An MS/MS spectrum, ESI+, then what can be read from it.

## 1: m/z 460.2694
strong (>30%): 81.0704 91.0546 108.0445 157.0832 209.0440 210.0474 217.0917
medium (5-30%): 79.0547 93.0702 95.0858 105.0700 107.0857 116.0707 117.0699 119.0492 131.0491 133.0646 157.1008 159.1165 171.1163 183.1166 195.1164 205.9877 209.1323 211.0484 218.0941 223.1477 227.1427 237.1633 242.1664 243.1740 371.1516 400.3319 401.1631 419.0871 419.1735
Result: By mass alone: 171.1163 C13H15+, 159.1165 C12H15+, 157.1008 C12H13+, 117.0699 C9H9+, 116.0707 C5H10NO2+, 108.0445 C6H6NO+, 107.0857 C8H11+, 105.0700 C8H9+, 95.0858 C7H11+, 93.0702 C7H9+, 91.0546 C7H7+. No confident formula. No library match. It comes off at 44.8 min.

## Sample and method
Organism or sample type: Aspergillus wentii
Mass spectrometer: Q Exactive
Study: FAC-MS A terreus
